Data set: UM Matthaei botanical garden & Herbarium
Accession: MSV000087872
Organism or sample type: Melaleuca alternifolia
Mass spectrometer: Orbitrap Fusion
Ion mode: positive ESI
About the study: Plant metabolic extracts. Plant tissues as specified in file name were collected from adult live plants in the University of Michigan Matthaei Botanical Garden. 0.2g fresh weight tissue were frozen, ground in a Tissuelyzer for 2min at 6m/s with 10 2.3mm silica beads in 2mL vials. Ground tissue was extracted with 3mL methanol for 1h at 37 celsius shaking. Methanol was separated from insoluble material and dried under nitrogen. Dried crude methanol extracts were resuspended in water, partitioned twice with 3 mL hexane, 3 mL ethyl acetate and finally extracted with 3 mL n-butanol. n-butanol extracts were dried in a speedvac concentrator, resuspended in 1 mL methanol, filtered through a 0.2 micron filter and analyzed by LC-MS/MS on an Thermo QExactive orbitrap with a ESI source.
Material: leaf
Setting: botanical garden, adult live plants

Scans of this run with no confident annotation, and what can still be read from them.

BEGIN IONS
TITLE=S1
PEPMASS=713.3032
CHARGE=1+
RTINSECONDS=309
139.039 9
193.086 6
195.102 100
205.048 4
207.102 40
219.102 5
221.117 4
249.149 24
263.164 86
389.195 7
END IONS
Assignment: Best ion formula, uncertain: C34H49O16+. (p = 0.53).
Assigned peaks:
389.195 C22H29O6+
263.164 C16H23O3+
249.149 C15H21O3+
221.117 C13H17O3+
219.102 C13H15O3+
207.102 C12H15O3+
195.102 C11H15O3+
193.086 C11H13O3+
139.039 C7H7O3+

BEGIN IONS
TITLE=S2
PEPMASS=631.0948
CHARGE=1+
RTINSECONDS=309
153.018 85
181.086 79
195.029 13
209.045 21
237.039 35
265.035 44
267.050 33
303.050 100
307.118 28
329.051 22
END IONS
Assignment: [M+H]+ of C28H22O17; a weak lead is O=C(OC1C(Oc2c(-c3ccc(O)c(O)c3)oc3cc(O)cc(O)c3c2=O)OC(C(=O)O)C(O)C1O)c1cc(O)c(O)c(O)c1 or something close to it. (p = 0.52).
Assigned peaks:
329.051 C13H13O10+
303.050 C15H11O7+
267.050 C12H11O7+
265.035 C12H9O7+
237.039 C11H9O6+
209.045 C10H9O5+
195.029 C9H7O5+
181.086 C10H13O3+
153.018 C7H5O4+

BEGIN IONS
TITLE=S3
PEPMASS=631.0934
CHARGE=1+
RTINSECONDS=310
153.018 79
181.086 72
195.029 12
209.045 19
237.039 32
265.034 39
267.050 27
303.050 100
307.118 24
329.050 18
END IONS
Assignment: [M+H]+ of C28H22O17; a weak lead is O=C(OC1C(Oc2c(-c3ccc(O)c(O)c3)oc3cc(O)cc(O)c3c2=O)OC(C(=O)O)C(O)C1O)c1cc(O)c(O)c(O)c1 or something close to it. Likely class: Flavonoids. (p = 0.52).
Assigned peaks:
329.050 C13H13O10+
303.050 C15H11O7+
267.050 C12H11O7+
265.034 C12H9O7+
237.039 C11H9O6+
209.045 C10H9O5+
195.029 C9H7O5+
181.086 C10H13O3+
153.018 C7H5O4+

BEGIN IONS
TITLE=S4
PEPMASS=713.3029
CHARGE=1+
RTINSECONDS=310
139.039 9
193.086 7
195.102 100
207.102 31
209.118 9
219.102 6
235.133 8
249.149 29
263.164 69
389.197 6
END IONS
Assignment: Best ion formula, uncertain: C34H49O16+. (p = 0.53).
Assigned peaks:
389.197 C22H29O6+
263.164 C16H23O3+
249.149 C15H21O3+
235.133 C14H19O3+
219.102 C13H15O3+
209.118 C12H17O3+
207.102 C12H15O3+
195.102 C11H15O3+
193.086 C11H13O3+
139.039 C7H7O3+

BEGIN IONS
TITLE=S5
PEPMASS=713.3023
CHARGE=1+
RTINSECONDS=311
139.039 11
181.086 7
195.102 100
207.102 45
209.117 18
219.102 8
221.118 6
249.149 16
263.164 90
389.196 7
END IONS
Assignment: Best ion formula, uncertain: C34H49O16+. (p = 0.53).
Assigned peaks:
389.196 C22H29O6+
263.164 C16H23O3+
249.149 C15H21O3+
221.118 C13H17O3+
219.102 C13H15O3+
209.117 C12H17O3+
207.102 C12H15O3+
195.102 C11H15O3+
181.086 C10H13O3+
139.039 C7H7O3+

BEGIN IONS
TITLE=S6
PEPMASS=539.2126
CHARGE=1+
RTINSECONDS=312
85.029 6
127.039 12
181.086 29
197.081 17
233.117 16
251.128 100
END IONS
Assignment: Best ion formula, uncertain: C26H35O12+. (p = 0.51).
Assigned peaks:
251.128 C14H19O4+
233.117 C14H17O3+
197.081 C10H13O4+
181.086 C10H13O3+
127.039 C6H7O3+
85.029 C4H5O2+

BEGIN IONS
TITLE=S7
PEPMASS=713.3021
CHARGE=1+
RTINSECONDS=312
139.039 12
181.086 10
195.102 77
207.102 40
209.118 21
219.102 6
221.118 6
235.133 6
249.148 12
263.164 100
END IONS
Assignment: Best ion formula, uncertain: C34H49O16+. (p = 0.53).
Assigned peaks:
263.164 C16H23O3+
249.148 C15H21O3+
235.133 C14H19O3+
221.118 C13H17O3+
219.102 C13H15O3+
209.118 C12H17O3+
207.102 C12H15O3+
195.102 C11H15O3+
181.086 C10H13O3+
139.039 C7H7O3+

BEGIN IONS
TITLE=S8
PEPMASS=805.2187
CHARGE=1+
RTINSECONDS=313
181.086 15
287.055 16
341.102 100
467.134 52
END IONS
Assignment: Ion C37H41O20+, likely [M+H]+ of C37H40O20; structure open. (p = 0.78).
Assigned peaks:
467.134 C25H23O9+
341.102 C19H17O6+
287.055 C15H11O6+
181.086 C10H13O3+

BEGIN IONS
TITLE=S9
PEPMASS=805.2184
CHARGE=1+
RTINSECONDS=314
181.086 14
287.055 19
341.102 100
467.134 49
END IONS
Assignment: Ion C37H41O20+, likely [M+H]+ of C37H40O20; structure open. (p = 0.78).
Assigned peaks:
467.134 C25H23O9+
341.102 C19H17O6+
287.055 C15H11O6+
181.086 C10H13O3+

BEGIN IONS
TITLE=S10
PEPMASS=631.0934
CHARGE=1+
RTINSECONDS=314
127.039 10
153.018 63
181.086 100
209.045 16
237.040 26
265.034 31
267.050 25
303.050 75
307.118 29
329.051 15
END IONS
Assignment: [M+H]+ of C28H22O17; a weak lead is O=C(OC1C(Oc2c(-c3ccc(O)c(O)c3)oc3cc(O)cc(O)c3c2=O)OC(C(=O)O)C(O)C1O)c1cc(O)c(O)c(O)c1 or something close to it. (p = 0.52).
Assigned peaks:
329.051 C13H13O10+
303.050 C15H11O7+
267.050 C12H11O7+
265.034 C12H9O7+
237.040 C11H9O6+
209.045 C10H9O5+
181.086 C10H13O3+
153.018 C7H5O4+
127.039 C6H7O3+

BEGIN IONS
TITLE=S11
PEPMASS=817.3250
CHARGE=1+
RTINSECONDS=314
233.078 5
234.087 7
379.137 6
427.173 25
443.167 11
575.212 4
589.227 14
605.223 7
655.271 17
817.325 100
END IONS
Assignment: Best ion formula, uncertain: C39H54NaO17+. This scan alone may not settle the call. (p = 0.79).
Assigned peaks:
817.325 precursor
655.271 C33H44NaO12+ loss of C6H10O5
427.173 C22H28NaO7+
379.137 C17H24NaO8+
234.087 C11H15NaO4+•
233.078 C11H14NaO4+

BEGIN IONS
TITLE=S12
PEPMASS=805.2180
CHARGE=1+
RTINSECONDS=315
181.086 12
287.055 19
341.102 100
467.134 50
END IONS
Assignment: Ion C37H41O20+, likely [M+H]+ of C37H40O20; structure open. (p = 0.78).
Assigned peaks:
467.134 C25H23O9+
341.102 C19H17O6+
287.055 C15H11O6+
181.086 C10H13O3+

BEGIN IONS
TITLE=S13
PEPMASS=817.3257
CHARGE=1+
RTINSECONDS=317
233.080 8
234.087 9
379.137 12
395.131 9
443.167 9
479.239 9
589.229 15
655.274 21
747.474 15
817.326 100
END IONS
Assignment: Best ion formula, uncertain: C39H54NaO17+. (p = 0.81).
Assigned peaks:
817.326 precursor
655.274 C33H44NaO12+ loss of C6H10O5
479.239 C27H36NaO6+
443.167 C22H28NaO8+
395.131 C17H24NaO9+
379.137 C17H24NaO8+
234.087 C11H15NaO4+•
233.080 C13H13O4+

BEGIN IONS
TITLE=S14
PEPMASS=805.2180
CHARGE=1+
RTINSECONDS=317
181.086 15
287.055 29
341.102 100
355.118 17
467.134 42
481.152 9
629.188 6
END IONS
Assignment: Ion C37H41O20+, likely [M+H]+ of C37H40O20; structure open. (p = 0.77).
Assigned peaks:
629.188 C31H33O14+ loss of C6H8O6
467.134 C25H23O9+
355.118 C20H19O6+
341.102 C19H17O6+
287.055 C15H11O6+
181.086 C10H13O3+

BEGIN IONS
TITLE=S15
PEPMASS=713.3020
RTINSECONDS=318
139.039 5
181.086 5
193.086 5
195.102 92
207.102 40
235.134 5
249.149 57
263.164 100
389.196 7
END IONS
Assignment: Best ion formula, uncertain: C34H49O16+. (p = 0.53).
Assigned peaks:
389.196 C22H29O6+
263.164 C16H23O3+
249.149 C15H21O3+
235.134 C14H19O3+
207.102 C12H15O3+
195.102 C11H15O3+
193.086 C11H13O3+
181.086 C10H13O3+
139.039 C7H7O3+

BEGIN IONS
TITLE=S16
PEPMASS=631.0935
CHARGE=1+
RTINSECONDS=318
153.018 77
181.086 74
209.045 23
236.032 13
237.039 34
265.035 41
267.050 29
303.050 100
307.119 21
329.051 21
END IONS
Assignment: [M+H]+ of C28H22O17; a weak lead is O=C(OC1C(Oc2c(-c3ccc(O)c(O)c3)oc3cc(O)cc(O)c3c2=O)OC(C(=O)O)C(O)C1O)c1cc(O)c(O)c(O)c1 or something close to it. (p = 0.52).
Assigned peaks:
329.051 C13H13O10+
303.050 C15H11O7+
267.050 C12H11O7+
265.035 C12H9O7+
237.039 C11H9O6+
236.032 C11H8O6+•
209.045 C10H9O5+
181.086 C10H13O3+
153.018 C7H5O4+

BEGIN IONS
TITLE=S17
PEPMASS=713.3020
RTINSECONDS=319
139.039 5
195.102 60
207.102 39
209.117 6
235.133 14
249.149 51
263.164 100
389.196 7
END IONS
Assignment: Best ion formula, uncertain: C34H49O16+. (p = 0.53).
Assigned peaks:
389.196 C22H29O6+
263.164 C16H23O3+
249.149 C15H21O3+
235.133 C14H19O3+
209.117 C12H17O3+
207.102 C12H15O3+
195.102 C11H15O3+
139.039 C7H7O3+

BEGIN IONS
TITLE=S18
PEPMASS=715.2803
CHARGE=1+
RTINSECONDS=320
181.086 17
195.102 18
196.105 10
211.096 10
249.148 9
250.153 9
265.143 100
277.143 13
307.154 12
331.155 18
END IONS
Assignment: Best ion formula, uncertain: C33H47O17+. (p = 0.77).
Assigned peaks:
331.155 C19H23O5+
307.154 C17H23O5+
277.143 C16H21O4+
265.143 C15H21O4+
249.148 C15H21O3+
211.096 C11H15O4+
195.102 C11H15O3+
181.086 C10H13O3+

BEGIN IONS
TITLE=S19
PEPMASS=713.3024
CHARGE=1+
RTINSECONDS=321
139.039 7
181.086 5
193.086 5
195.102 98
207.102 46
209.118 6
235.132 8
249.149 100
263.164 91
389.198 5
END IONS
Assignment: Best ion formula, uncertain: C34H49O16+. (p = 0.53).
Assigned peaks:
263.164 C16H23O3+
249.149 C15H21O3+
235.132 C14H19O3+
209.118 C12H17O3+
207.102 C12H15O3+
195.102 C11H15O3+
193.086 C11H13O3+
181.086 C10H13O3+
139.039 C7H7O3+

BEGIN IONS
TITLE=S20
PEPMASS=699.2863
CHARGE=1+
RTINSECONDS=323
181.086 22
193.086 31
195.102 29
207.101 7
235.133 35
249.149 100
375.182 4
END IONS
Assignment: Best ion formula, uncertain: C33H47O16+. This ion alone may not settle the call. (p = 0.51).
Assigned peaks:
375.182 C21H27O6+
249.149 C15H21O3+
235.133 C14H19O3+
207.101 C12H15O3+
195.102 C11H15O3+
193.086 C11H13O3+
181.086 C10H13O3+

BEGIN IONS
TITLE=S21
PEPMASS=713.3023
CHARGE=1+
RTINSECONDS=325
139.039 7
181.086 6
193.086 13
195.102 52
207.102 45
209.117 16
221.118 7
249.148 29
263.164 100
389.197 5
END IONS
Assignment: Best ion formula, uncertain: C34H49O16+. (p = 0.53).
Assigned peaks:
389.197 C22H29O6+
263.164 C16H23O3+
249.148 C15H21O3+
221.118 C13H17O3+
209.117 C12H17O3+
207.102 C12H15O3+
195.102 C11H15O3+
193.086 C11H13O3+
181.086 C10H13O3+
139.039 C7H7O3+

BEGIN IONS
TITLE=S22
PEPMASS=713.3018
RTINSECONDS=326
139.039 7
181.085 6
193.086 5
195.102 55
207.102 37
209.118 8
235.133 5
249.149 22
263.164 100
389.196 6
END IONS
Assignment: Best ion formula, uncertain: C34H49O16+. (p = 0.53).
Assigned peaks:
389.196 C22H29O6+
263.164 C16H23O3+
249.149 C15H21O3+
235.133 C14H19O3+
209.118 C12H17O3+
207.102 C12H15O3+
195.102 C11H15O3+
193.086 C11H13O3+
181.085 C10H13O3+
139.039 C7H7O3+

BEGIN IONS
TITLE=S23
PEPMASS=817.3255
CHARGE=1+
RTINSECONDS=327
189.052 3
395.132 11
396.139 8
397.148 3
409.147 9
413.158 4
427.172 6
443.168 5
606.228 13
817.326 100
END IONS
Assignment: Best ion formula, uncertain: C39H54NaO17+. This scan alone may not settle the call. (p = 0.77).
Assigned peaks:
817.326 precursor
443.168 C22H28NaO8+
427.172 C22H28NaO7+
409.147 C18H26NaO9+
396.139 C17H25NaO9+•
189.052 C9H10NaO3+

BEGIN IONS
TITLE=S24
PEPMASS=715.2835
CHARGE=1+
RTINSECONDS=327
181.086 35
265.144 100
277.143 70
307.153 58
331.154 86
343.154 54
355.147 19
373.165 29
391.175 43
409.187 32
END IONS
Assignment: Best ion formula, uncertain: C33H47O17+. (p = 0.77).
Assigned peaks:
409.187 C21H29O8+
391.175 C21H27O7+
373.165 C21H25O6+
355.147 C28H19+
343.154 C20H23O5+
331.154 C19H23O5+
307.153 C17H23O5+
277.143 C16H21O4+
265.144 C15H21O4+
181.086 C10H13O3+

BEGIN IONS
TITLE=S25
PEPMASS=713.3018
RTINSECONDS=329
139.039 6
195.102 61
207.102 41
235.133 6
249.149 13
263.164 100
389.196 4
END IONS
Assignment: Best ion formula, uncertain: C34H49O16+. (p = 0.53).
Assigned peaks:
389.196 C22H29O6+
263.164 C16H23O3+
249.149 C15H21O3+
235.133 C14H19O3+
207.102 C12H15O3+
195.102 C11H15O3+
139.039 C7H7O3+

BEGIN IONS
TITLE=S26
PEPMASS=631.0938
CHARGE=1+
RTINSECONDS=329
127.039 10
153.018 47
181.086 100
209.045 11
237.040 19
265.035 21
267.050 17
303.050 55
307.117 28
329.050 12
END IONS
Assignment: [M+H]+ of C28H22O17; a weak lead is O=C(OC1C(Oc2c(-c3ccc(O)c(O)c3)oc3cc(O)cc(O)c3c2=O)OC(C(=O)O)C(O)C1O)c1cc(O)c(O)c(O)c1 or something close to it. (p = 0.52).
Assigned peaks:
329.050 C13H13O10+
303.050 C15H11O7+
267.050 C12H11O7+
265.035 C12H9O7+
237.040 C11H9O6+
209.045 C10H9O5+
181.086 C10H13O3+
153.018 C7H5O4+
127.039 C6H7O3+

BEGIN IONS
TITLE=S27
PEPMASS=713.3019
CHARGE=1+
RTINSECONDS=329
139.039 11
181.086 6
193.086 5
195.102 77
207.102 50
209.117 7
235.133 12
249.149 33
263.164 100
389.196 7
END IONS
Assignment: Best ion formula, uncertain: C34H49O16+. (p = 0.53).
Assigned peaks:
389.196 C22H29O6+
263.164 C16H23O3+
249.149 C15H21O3+
235.133 C14H19O3+
209.117 C12H17O3+
207.102 C12H15O3+
195.102 C11H15O3+
193.086 C11H13O3+
181.086 C10H13O3+
139.039 C7H7O3+

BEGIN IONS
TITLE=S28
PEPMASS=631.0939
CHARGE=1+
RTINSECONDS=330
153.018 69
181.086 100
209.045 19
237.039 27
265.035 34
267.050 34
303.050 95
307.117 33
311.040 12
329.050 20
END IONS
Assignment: [M+H]+ of C28H22O17; a weak lead is O=C(OC1C(Oc2c(-c3ccc(O)c(O)c3)oc3cc(O)cc(O)c3c2=O)OC(C(=O)O)C(O)C1O)c1cc(O)c(O)c(O)c1 or something close to it. (p = 0.52).
Assigned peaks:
329.050 C13H13O10+
311.040 C13H11O9+
303.050 C15H11O7+
267.050 C12H11O7+
265.035 C12H9O7+
237.039 C11H9O6+
209.045 C10H9O5+
181.086 C10H13O3+
153.018 C7H5O4+

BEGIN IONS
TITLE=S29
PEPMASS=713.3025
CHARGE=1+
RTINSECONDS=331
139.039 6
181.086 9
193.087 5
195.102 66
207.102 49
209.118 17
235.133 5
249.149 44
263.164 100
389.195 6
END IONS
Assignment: Best ion formula, uncertain: C34H49O16+. (p = 0.53).
Assigned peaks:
389.195 C22H29O6+
263.164 C16H23O3+
249.149 C15H21O3+
235.133 C14H19O3+
209.118 C12H17O3+
207.102 C12H15O3+
195.102 C11H15O3+
193.087 C11H13O3+
181.086 C10H13O3+
139.039 C7H7O3+

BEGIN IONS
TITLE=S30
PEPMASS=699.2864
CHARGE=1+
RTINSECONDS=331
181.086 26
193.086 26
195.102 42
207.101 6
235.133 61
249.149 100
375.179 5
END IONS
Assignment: Best ion formula, uncertain: C33H47O16+. This ion alone may not settle the call. (p = 0.64).
Assigned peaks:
375.179 C21H27O6+
249.149 C15H21O3+
235.133 C14H19O3+
207.101 C12H15O3+
195.102 C11H15O3+
193.086 C11H13O3+
181.086 C10H13O3+
